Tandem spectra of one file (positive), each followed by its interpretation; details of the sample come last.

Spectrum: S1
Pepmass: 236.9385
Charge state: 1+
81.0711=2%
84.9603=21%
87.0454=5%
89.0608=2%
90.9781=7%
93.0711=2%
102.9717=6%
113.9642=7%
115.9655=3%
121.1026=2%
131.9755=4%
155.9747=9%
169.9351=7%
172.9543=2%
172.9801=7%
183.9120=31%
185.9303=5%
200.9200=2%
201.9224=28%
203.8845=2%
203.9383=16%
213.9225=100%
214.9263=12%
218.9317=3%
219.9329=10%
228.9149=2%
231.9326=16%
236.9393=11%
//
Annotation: Reads as inorganic or metal-containing ion. RT 7.9 min.

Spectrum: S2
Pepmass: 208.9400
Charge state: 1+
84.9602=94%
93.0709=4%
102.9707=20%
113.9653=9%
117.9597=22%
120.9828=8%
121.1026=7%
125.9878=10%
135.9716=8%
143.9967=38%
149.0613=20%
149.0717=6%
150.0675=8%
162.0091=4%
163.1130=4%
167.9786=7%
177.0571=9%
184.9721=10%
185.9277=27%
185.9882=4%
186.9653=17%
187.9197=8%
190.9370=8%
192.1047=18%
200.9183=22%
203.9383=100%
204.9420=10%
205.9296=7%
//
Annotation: Reads as inorganic or metal-containing ion. RT 8.0 min.

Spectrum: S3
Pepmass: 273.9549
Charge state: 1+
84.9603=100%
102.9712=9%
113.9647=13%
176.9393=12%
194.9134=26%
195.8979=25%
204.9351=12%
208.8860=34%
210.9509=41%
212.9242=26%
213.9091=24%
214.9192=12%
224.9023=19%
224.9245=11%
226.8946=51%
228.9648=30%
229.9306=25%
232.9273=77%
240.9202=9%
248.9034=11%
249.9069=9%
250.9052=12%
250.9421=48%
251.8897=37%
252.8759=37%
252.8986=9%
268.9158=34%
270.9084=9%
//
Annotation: Reads as inorganic or metal-containing ion. RT 8.0 min.

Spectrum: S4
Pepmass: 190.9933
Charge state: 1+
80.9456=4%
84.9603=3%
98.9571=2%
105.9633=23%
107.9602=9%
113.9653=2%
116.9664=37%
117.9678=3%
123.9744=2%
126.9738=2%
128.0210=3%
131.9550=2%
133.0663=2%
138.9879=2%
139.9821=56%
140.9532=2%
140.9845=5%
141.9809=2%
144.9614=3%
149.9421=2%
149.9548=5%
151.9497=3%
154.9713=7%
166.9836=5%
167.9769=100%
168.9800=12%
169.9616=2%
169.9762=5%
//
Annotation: Reads as inorganic or metal-containing ion. RT 8.0 min.

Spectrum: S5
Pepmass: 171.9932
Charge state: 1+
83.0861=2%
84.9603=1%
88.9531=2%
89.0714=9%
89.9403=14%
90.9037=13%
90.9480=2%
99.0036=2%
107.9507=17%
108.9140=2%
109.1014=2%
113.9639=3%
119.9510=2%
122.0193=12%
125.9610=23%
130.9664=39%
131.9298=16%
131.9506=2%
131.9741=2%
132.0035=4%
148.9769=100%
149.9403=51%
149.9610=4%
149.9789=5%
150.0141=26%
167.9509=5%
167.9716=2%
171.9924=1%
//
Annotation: Reads as inorganic or metal-containing ion. RT 8.0 min.

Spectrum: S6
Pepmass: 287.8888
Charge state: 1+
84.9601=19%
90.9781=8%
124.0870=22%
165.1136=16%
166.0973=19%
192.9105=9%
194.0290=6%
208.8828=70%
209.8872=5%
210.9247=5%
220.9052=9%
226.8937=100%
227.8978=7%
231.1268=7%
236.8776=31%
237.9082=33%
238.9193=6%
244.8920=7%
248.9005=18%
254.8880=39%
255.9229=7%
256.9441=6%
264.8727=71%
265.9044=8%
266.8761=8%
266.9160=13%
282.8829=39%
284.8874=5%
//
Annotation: Reads as inorganic or metal-containing ion. RT 8.0 min.

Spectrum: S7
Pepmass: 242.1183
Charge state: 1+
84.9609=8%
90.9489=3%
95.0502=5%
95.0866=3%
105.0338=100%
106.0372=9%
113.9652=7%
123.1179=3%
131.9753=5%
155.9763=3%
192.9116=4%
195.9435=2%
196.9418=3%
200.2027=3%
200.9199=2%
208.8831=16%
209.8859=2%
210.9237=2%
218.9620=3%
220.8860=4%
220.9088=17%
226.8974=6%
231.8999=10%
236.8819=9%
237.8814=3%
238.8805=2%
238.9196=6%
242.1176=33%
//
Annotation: Tentative composition C15H16NO2+. RT 8.0 min.
Peaks:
- 95.0502: C6H7O+ (C9H9NO lost)
- 105.0338: C7H5O+ (C8H11NO lost)
- 242.1176: C15H16NO2+ (precursor)

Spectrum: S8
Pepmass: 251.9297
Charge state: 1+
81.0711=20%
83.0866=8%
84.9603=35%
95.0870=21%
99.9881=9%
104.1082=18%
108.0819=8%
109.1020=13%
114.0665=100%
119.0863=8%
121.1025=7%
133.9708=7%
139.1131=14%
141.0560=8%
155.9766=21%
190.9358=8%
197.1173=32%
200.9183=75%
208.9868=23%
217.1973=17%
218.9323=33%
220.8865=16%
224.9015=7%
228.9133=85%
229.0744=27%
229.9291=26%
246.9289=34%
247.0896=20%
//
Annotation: Reads as inorganic or metal-containing ion. A better scan would help confirm this. RT 8.0 min.

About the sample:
Source given for the study: Homo sapiens
Instrument: Q Exactive
Preparation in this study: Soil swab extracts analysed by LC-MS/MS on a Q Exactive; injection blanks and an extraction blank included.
Sample metadata: health: post rupture; setting: pine forest; material: soil beneath corpse left hip; time: 14 days since placement; treatment: corpse decomposition
Study: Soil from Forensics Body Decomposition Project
